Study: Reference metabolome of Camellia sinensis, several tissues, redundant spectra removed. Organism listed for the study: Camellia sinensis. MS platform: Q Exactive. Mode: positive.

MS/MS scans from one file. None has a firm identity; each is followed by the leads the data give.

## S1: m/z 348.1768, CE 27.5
{69.034, 6.9} C4H5O+; {70.041, 70.7}; {81.071, 5.1} C6H9+; {85.029, 14.3} C4H5O2+; {97.029, 5.5} C5H5O2+; {99.081, 6.3} C6H11O+; {186.124, 100.0} C8H16N3O2+; {348.175, 22.0} C14H26N3O7+ (precursor).
Assignment: Tentative composition C14H26N3O7+.

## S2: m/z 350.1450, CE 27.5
{65.040, 5.2} C5H5+; {69.035, 4.5} C4H5O+; {85.029, 13.9} C4H5O2+; {93.034, 4.4} C6H5O+; {97.029, 4.6} C5H5O2+; {111.045, 24.8} C6H7O2+; {127.039, 4.4} C6H7O3+; {139.039, 74.5} C7H7O3+; {171.065, 100.0} C8H11O4+.
Assignment: Tentatively COc1ccc(O)c(OC2OC(CO)C(O)C(O)C2O)c1OC or a related isomer (C14H20O9, [M+NH4]+).
Chance of each structure for C14H20O9 [M+NH4]+: 0.23 Koaburaside, COc1cc(OC2OC(CO)C(O)C(O)C2O)cc(OC)c1O | 0.10 Leonuriside A, COc1cc(O)cc(OC)c1OC1OC(CO)C(O)C(O)C1O | 0.05 COc1ccc(O)c(OC2OC(CO)C(O)C(O)C2O)c1OC | 0.62 not listed

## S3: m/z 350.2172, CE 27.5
{71.050, 61.8} C4H7O+; {81.034, 16.6} C5H5O+; {81.071, 100.0} C6H9+; {85.029, 55.8} C4H5O2+; {85.065, 23.1} C5H9O+; {93.070, 66.8} C7H9+; {95.086, 29.2} C7H11+; {107.086, 71.1} C8H11+; {127.039, 14.3} C6H7O3+; {135.117, 71.9} C10H15+; {137.133, 27.1} C10H17+; {145.050, 21.6} C6H9O4+; {153.128, 18.3} C10H17O+; {211.132, 38.7}.
Assignment: Tentative composition C16H32NO7+. The call may need more than this one scan.

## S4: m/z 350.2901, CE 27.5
{57.071, 4.1} C4H9+; {70.066, 19.5} C4H8N+; {72.082, 3.4} C4H10N+; {84.081, 3.5} C5H10N+; {86.097, 3.8} C5H12N+; {105.070, 4.1} C8H9+; {132.102, 7.2} C6H14NO2+; {133.101, 2.5} C10H13+; {146.118, 8.1} C7H16NO2+; {156.175, 2.3} C10H22N+; {244.227, 40.2} C14H30NO2+; {288.254, 14.8} C16H34NO3+ (loss of C2H6O2); {306.237, 3.1}; {350.290, 100.0} C18H40NO5+ (precursor).
Assignment: Ion C18H40NO5+, likely [M+H]+ of C18H39NO5; structure open.
Chance of each structure for C18H39NO5 [M+H]+: 0.13 CCCCCCCCN(CCOCCO)CCOCCOCCO (in silico) | 0.87 not listed

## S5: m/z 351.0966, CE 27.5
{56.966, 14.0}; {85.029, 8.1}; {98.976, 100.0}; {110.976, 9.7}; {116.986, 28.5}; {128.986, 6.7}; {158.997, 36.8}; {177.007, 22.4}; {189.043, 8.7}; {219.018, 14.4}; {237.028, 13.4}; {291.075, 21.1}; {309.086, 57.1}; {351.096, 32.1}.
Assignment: Probably not a sample metabolite as such: calcium adduct ion, CaC12H23O9+.

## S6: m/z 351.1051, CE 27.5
{55.055, 2.2} C4H7+; {83.086, 3.9} C6H11+; {84.045, 2.3}; {85.029, 2.7} C4H5O2+; {135.117, 4.3} C10H15+; {136.120, 3.7}; {185.042, 8.4} C6H10NaO5+; {189.052, 22.9} C9H10NaO3+; {205.089, 2.3}; {215.118, 2.5}; {247.060, 3.7} C13H11O5+; {333.107, 4.8}; {333.145, 2.8}; {351.105, 100.0} C15H20NaO8+ (precursor).
Assignment: Ion C15H20NaO8+, likely [M+Na]+ of C15H20O8; structure open.

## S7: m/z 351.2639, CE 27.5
{122.036, 4.3}; {137.060, 100.0} C8H9O2+; {182.154, 4.2} C11H20NO+; {306.206, 6.8} C18H28NO3+ (loss of C2H7N).
Assignment: Tentative composition C20H35N2O3+.
Chance of each structure for C20H31NO3 [M+NH4]+: 0.14 N-[(4-hydroxy-3-methoxyphenyl)methyl]dodec-9-enamide, CCC=CCCCCCCCC(=O)NCc1ccc(O)c(OC)c1 | 0.10 N-[(4-ethoxy-3-methoxyphenyl)methyl]-8-methylnon-6-enamide, CCOc1ccc(CNC(=O)CCCCC=CC(C)C)cc1OC | 0.76 not listed

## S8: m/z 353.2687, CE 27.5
{67.055, 86.7} C5H7+; {79.055, 41.9} C6H7+; {81.071, 94.2} C6H9+; {91.055, 25.9} C7H7+; {93.071, 62.8} C7H9+; {95.086, 65.5} C7H11+; {107.086, 40.6} C8H11+; {109.102, 29.7} C8H13+; {121.102, 32.4} C9H13+; {135.117, 28.2} C10H15+; {149.133, 20.2} C11H17+; {243.211, 27.5} C18H27+; {261.222, 100.0} C18H29O+ (loss of C3H8O3); {353.271, 24.8} C21H37O4+ (precursor).
Assignment: Tentatively the lipid MG 18:3 (C21H36O4, [M+H]+).

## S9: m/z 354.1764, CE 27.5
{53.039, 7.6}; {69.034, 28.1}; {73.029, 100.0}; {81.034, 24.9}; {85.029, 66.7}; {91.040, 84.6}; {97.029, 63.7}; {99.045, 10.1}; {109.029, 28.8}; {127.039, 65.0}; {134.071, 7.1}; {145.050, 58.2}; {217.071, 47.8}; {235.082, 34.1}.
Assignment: By mass alone: 134.071 C7H8N3+, 127.039 C6H7O3+, 109.029 C6H5O2+, 99.045 C5H7O2+, 97.029 C5H5O2+, 91.040 C3H7O3+, 85.029 C4H5O2+, 81.034 C5H5O+.

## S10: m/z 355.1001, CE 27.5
{81.034, 0.7} C5H5O+; {85.029, 0.6} C4H5O2+; {89.060, 0.6} C4H9O2+; {136.076, 1.2}; {164.071, 1.2}; {177.016, 1.4} C7H6NaO4+; {182.082, 2.1}; {185.043, 2.3} C6H10NaO5+; {192.039, 13.1} C8H9NaO4+•; {193.047, 6.8} C8H10NaO4+; {221.056, 1.3}; {324.081, 2.6} C13H17NaO8+•; {337.104, 0.9}; {355.100, 100.0} C14H20NaO9+ (precursor).
Assignment: Tentatively Leonuriside A, COc1cc(O)cc(OC)c1OC1OC(CO)C(O)C(O)C1O or a related isomer (C14H20O9, [M+Na]+).
Chance of each structure for C14H20O9 [M+Na]+: 0.32 Leonuriside A, COc1cc(O)cc(OC)c1OC1OC(CO)C(O)C(O)C1O | 0.16 Koaburaside, COc1cc(OC2OC(CO)C(O)C(O)C2O)cc(OC)c1O | 0.52 not listed

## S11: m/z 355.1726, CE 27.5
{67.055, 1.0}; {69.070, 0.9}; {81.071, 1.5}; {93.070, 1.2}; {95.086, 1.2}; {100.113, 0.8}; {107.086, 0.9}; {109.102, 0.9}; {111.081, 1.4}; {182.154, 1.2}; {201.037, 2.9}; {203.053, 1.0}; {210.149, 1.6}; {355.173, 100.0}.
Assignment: By mass alone: 111.081 C7H11O+, 109.102 C8H13+, 107.086 C8H11+, 100.113 C6H14N+, 95.086 C7H11+, 93.070 C7H9+, 81.071 C6H9+, 69.070 C5H9+, 67.055 C5H7+.

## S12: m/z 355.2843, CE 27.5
{55.055, 35.1} C4H7+; {67.055, 94.5} C5H7+; {69.071, 38.8} C5H9+; {79.055, 28.6} C6H7+; {81.071, 100.0} C6H9+; {83.086, 36.2} C6H11+; {93.070, 31.3} C7H9+; {95.086, 95.3} C7H11+; {107.086, 26.6} C8H11+; {109.102, 52.2} C8H13+; {121.101, 30.7} C9H13+; {245.227, 44.7} C18H29+; {263.237, 59.7} C18H31O+ (loss of C3H8O3); {337.273, 42.0} C21H37O3+ (loss of H2O).
Assignment: Ion C21H39O4+, likely [M+H]+ of C21H38O4; structure open.

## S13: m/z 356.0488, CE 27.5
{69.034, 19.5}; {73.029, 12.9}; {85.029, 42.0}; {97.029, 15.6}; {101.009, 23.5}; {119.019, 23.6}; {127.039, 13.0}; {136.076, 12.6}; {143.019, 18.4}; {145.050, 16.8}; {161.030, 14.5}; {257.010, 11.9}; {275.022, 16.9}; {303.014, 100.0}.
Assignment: By mass alone: 145.050 C6H9O4+, 136.076 C8H10NO+, 127.039 C6H7O3+, 97.029 C5H5O2+, 85.029 C4H5O2+. Candidate ion formulas, none certain: C14H11N3NaO7+, score 0.15.

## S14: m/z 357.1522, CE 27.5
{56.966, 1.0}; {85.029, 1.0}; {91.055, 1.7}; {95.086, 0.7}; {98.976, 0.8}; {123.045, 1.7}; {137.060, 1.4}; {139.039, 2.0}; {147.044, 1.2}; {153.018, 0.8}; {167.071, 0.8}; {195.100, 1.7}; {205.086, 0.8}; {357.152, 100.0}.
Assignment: Mass differences fit C6H10O5 to 195.100. By mass alone: 123.045 C7H7O2+, 95.086 C7H11+, 91.055 C7H7+, 85.029 C4H5O2+. Commonly read as 91.055 (benzyl or tropylium), though other structures fit. Candidate ion formulas, none certain: C15H26NaO8+, score 0.32.

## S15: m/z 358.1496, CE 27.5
{69.034, 6.7} C4H5O+; {85.029, 14.9} C4H5O2+; {97.029, 8.3} C5H5O2+; {98.976, 7.0}; {132.081, 8.3} C9H10N+; {136.076, 7.6} C8H10NO+; {148.076, 20.7} C9H10NO+; {150.092, 10.0} C9H12NO+; {152.071, 9.5} C8H10NO2+; {160.076, 20.3} C10H10NO+; {178.086, 54.2} C10H12NO2+; {196.097, 60.0} C10H14NO3+; {245.051, 7.9}; {358.150, 100.0} C16H24NO8+ (precursor).
Assignment: Ion C16H24NO8+, likely [M+H]+ of C16H23NO8; structure open.

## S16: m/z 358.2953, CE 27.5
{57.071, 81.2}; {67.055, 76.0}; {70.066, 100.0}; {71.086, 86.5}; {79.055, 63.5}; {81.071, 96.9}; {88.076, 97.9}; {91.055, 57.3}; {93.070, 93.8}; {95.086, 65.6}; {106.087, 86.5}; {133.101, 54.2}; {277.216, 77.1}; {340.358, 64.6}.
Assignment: By mass alone: 133.101 C10H13+, 106.087 C4H12NO2+, 95.086 C7H11+, 93.070 C7H9+, 91.055 C7H7+, 88.076 C4H10NO+, 79.055 C6H7+. Commonly read as 91.055 (benzyl or tropylium), though other structures fit.

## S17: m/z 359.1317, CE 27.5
{69.034, 2.3} C4H5O+; {85.029, 6.1} C4H5O2+; {97.029, 2.8} C5H5O2+; {98.976, 2.7}; {119.020, 2.5}; {127.039, 2.3} C6H7O3+; {133.029, 2.8} C8H5O2+; {137.060, 8.4} C8H9O2+; {161.029, 1.8}; {165.055, 3.3} C9H9O3+; {197.080, 10.7} C8H14NaO4+; {203.053, 2.1} C6H12NaO6+; {239.077, 1.9} C8H15O8+; {359.132, 100.0} C14H24NaO9+ (precursor).
Assignment: Tentative composition C14H24NaO9+.

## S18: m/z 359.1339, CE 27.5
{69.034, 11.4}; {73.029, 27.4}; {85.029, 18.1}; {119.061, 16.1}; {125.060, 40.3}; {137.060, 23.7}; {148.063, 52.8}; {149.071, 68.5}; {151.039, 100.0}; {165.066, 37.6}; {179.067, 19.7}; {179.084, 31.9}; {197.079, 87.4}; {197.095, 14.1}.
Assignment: Tentatively COc1cc(C(=O)CCOC2OC(CO)C(O)C(O)C2O)ccc1O or a related isomer (C16H22O9, [M+H]+).

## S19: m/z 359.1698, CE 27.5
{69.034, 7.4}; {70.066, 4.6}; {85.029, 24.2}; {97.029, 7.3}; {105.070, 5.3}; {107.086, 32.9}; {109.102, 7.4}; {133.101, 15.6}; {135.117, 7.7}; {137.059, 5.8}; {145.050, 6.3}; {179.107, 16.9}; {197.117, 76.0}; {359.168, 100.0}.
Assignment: Mass differences fit C6H10O5 to 197.117, C6H12O6 to 179.107. Candidate ion formulas, none certain: C17H27O8+, score 0.84. If right, neutral C17H26O8, [M+H]+. Assuming C17H27O8+: peaks explained: 197.117 C11H17O3+, 179.107 C11H15O2+, 145.050 C6H9O4+, 137.059 C8H9O2+, 135.117 C10H15+, 133.101 C10H13+, 109.102 C8H13+, 107.086 C8H11+, 105.070 C8H9+, 97.029 C5H5O2+, 85.029 C4H5O2+, 69.034 C4H5O+. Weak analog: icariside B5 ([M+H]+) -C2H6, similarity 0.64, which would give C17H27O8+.

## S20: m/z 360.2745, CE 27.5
{55.055, 41.3} C4H7+; {67.055, 33.2} C5H7+; {81.071, 81.1} C6H9+; {83.086, 45.9} C6H11+; {95.086, 44.4} C7H11+; {97.102, 57.2} C7H13+; {123.117, 32.7} C9H15+; {125.096, 44.0} C8H13O+; {187.133, 47.2} C10H19O3+; {189.112, 50.9} C9H17O4+; {201.148, 29.1} C11H21O3+; {279.232, 33.9} C18H31O2+ (loss of CH7NO3); {307.225, 28.8}; {325.237, 100.0} C19H33O4+ (loss of H2O + NH3).
Assignment: Ion C19H38NO5+, likely [M+NH4]+ of C19H34O5; structure open.

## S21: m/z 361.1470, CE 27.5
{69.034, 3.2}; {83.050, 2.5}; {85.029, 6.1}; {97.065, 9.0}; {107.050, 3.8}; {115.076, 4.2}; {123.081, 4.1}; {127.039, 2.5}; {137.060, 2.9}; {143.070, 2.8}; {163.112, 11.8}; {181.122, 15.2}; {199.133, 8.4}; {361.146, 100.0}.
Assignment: Candidate ion formulas, none certain: C20H25O4S+, score 0.57; C14H26NaO9+, score 0.41. Assuming C20H25O4S+: fragments: 199.133 C11H19O3+, 181.122 C11H17O2+, 163.112 C11H15O+, 143.070 C7H11O3+, 137.060 C8H9O2+, 127.039 C6H7O3+, 123.081 C8H11O+, 115.076 C6H11O2+, 107.050 C7H7O+, 97.065 C6H9O+, 85.029 C4H5O2+, 83.050 C5H7O+, 69.034 C4H5O+.

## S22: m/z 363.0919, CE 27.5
{69.034, 55.6} C4H5O+; {71.014, 16.5} C3H3O2+; {81.034, 100.0} C5H5O+; {85.029, 68.0} C4H5O2+; {95.013, 15.6} C5H3O2+; {97.029, 61.3} C5H5O2+; {99.045, 18.1} C5H7O2+; {109.029, 48.3} C6H5O2+; {113.024, 12.2} C5H5O3+; {127.039, 46.7} C6H7O3+; {141.018, 31.3} C6H5O4+; {181.050, 26.6} C9H9O4+; {187.060, 37.1} C8H11O5+; {363.092, 27.7} C14H19O11+ (precursor).
Assignment: Tentative composition C14H19O11+.

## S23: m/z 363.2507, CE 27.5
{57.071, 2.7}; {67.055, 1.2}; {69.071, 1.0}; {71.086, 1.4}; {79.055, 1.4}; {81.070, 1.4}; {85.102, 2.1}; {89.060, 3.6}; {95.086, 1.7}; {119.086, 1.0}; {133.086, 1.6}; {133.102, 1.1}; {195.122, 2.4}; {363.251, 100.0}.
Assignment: By mass alone: 133.102 C10H13+, 133.086 C6H13O3+, 119.086 C9H11+, 95.086 C7H11+, 89.060 C4H9O2+, 85.102 C6H13+, 81.070 C6H9+, 79.055 C6H7+, 67.055 C5H7+. Commonly read as 133.086 (polyethylene glycol unit), 89.060 (polyethylene glycol unit), though other structures fit.

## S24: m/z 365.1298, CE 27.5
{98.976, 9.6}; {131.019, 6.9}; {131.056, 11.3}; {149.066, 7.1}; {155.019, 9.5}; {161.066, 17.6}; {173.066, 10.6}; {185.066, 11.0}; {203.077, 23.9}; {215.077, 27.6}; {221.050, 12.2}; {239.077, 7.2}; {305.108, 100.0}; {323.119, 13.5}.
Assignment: Mass differences fit C2H2O to 323.119, C2H4O2 to 305.108, C6H10O5 to 203.077, C6H12O6 to 185.066.

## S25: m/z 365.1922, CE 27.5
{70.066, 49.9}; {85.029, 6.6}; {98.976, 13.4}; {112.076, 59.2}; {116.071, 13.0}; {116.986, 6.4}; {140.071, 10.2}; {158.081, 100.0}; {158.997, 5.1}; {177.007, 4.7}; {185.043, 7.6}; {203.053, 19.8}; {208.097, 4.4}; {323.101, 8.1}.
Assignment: By mass alone: 158.081 C7H12NO3+, 140.071 C7H10NO2+, 116.071 C5H10NO2+, 112.076 C6H10NO+, 85.029 C4H5O2+.

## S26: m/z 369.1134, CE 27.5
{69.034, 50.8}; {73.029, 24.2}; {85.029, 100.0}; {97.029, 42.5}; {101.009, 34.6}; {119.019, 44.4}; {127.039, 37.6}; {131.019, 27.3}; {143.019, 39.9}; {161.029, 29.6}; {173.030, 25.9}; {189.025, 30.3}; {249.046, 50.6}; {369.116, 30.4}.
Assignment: By mass alone: 127.039 C6H7O3+, 97.029 C5H5O2+, 85.029 C4H5O2+.

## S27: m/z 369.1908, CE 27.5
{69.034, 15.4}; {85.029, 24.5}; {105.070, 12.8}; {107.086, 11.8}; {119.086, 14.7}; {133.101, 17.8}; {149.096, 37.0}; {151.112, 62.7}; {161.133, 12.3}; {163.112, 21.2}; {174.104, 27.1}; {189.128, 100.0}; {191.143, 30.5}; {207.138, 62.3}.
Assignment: Mass differences fit C6H10O5 to 207.138, C6H12O6 to 189.128. Candidate ion formulas, none certain: C19H29O7+, score 0.84. If right, neutral C19H28O7, [M+H]+. Assuming C19H29O7+: assigned ions: 207.138 C13H19O2+, 191.143 C13H19O+, 189.128 C13H17O+, 163.112 C11H15O+, 161.133 C12H17+, 151.112 C10H15O+, 149.096 C10H13O+, 133.101 C10H13+, 119.086 C9H11+, 107.086 C8H11+, 105.070 C8H9+, 85.029 C4H5O2+, 69.034 C4H5O+. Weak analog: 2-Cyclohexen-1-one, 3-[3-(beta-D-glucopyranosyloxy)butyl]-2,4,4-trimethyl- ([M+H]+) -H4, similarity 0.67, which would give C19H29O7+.

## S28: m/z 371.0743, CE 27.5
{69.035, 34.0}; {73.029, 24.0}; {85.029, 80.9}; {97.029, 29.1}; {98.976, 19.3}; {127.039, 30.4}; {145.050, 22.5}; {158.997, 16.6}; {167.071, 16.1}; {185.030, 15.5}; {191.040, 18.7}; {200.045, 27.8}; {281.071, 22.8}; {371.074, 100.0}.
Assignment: By mass alone: 167.071 C9H11O3+, 127.039 C6H7O3+, 97.029 C5H5O2+, 85.029 C4H5O2+.

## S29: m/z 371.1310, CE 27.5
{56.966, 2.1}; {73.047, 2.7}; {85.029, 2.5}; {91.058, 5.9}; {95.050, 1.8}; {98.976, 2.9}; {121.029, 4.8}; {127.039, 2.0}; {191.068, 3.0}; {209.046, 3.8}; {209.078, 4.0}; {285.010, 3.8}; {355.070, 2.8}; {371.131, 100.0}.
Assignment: Mass differences fit C6H10O5 to 209.078, C6H12O6 to 191.068. By mass alone: 127.039 C6H7O3+, 95.050 C6H7O+, 85.029 C4H5O2+.
